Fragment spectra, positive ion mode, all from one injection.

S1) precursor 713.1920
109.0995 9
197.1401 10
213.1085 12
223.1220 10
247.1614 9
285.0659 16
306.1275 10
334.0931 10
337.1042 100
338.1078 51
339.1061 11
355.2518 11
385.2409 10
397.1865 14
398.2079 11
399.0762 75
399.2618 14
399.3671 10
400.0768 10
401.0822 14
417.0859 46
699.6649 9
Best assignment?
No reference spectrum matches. Candidate ion formulas, none certain: C23H41N2O21S+ 0.09. It comes off at 390 s.

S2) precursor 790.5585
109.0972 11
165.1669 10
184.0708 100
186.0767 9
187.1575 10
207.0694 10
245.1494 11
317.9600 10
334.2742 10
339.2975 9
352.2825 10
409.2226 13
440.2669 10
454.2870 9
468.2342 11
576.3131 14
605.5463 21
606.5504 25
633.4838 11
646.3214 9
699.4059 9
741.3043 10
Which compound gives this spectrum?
The ion is C42H81NO10P+. It comes off at 478 s.

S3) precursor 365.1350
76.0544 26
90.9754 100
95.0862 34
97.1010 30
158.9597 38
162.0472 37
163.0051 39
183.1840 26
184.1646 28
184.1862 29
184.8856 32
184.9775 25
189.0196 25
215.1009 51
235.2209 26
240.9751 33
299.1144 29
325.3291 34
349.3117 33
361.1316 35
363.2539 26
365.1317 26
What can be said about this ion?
Tentative composition C20H22NaO5+. Much of the strong signal is not assigned to this ion. It comes off at 677 s.

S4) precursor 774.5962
99.0837 14
106.9629 15
110.0731 17
116.0757 15
117.0922 36
118.0976 16
150.1308 14
157.1003 17 C12H13+
175.1331 22 C9H19O3+
184.0728 75 C5H15NO4P+
186.1270 21 C13H16N+
219.1603 15 C11H23O4+
233.1717 15
267.2661 14
336.3310 18
350.3001 15
371.2453 15
427.2711 17
498.4059 15 C29H57NO3P+
631.6982 14
633.5796 100 C41H77O4+
634.5847 90
Which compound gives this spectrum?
Tentative composition C43H85NO8P+. Likely class: Glycerophospholipids. It comes off at 601 s.

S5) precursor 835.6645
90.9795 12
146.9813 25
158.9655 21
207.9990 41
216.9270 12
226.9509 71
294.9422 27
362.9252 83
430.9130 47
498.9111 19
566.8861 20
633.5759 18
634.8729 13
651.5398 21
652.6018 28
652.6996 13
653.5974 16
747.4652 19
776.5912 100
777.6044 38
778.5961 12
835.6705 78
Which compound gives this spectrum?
Tentative composition C47H93N2NaO6P+. It comes off at 793 s.

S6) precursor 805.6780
80.0797 8
146.9837 8 C4H4O4P+
184.0724 100 C5H15NO4P+
184.0998 10
185.0773 20
186.0822 7
191.9633 8
242.0346 7
315.2560 9
339.2903 10
356.4024 9
364.9645 11
389.3095 12
418.8614 9
444.8754 8
451.3219 7
463.3051 8
490.1647 10
549.2190 7
619.5818 11 C37H80O4P+
620.5702 19 C36H79NO4P+
803.6335 9
Annotation?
Likely the lipid PC O-37:1 (C45H90NO7P, [M+NH4]+). It comes off at 516 s.

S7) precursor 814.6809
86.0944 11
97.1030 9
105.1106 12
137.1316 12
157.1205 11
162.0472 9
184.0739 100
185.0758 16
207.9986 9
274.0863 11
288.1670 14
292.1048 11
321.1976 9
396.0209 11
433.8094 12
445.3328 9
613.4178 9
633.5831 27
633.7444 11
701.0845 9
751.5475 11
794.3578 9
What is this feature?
Tentative composition C47H94N2O6P+. The selected precursor is its M+1 isotope peak. It comes off at 484 s.

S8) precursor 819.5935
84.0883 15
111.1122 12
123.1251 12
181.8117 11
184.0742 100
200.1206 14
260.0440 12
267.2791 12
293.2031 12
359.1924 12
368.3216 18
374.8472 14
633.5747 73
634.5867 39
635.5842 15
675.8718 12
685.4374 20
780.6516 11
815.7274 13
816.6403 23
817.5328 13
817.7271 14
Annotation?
Tentative composition C44H85NO10P+. The selected precursor is its M+1 isotope peak. It comes off at 596 s.

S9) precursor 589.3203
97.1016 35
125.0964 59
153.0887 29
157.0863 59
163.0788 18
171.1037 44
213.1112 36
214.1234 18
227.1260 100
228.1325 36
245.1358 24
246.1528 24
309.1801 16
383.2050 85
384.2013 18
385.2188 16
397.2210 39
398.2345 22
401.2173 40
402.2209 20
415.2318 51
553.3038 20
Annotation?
The ion is C29H49O12+. It comes off at 361 s.

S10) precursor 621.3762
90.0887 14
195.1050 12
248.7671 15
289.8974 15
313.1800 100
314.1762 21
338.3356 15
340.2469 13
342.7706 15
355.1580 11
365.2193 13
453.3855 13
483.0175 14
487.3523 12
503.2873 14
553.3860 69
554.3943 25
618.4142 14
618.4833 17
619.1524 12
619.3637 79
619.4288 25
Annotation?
Tentative composition C36H54NaO7+. It comes off at 662 s.

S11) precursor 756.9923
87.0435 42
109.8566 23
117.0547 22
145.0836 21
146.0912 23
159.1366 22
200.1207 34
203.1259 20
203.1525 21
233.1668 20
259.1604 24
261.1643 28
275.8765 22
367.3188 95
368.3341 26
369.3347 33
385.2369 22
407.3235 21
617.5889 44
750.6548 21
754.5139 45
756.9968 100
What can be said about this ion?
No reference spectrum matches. No confident formula. Low-mass fragments fit 117.0547 C5H9O3+, 87.0435 C4H7O2+. It comes off at 619 s.

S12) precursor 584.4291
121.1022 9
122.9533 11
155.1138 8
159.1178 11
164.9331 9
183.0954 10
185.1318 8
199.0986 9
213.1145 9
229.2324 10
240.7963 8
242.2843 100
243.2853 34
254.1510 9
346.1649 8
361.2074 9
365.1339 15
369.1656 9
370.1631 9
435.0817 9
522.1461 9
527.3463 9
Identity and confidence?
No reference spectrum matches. No confident formula. Low-mass fragments fit 159.1178 C12H15+, 121.1022 C9H13+. It comes off at 436 s.

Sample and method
Sample origin: Mus musculus
Acquired on: maXis
Preparation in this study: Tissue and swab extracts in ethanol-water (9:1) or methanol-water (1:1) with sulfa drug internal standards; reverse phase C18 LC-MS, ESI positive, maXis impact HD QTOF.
Sample metadata: method: extraction ethanol-water (9:1); C18 positive ESI; sex: female; extract: ethanol-water (9:1); genotype: specific pathogen free; health: healthy
Title: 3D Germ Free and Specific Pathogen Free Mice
Tags: mouse
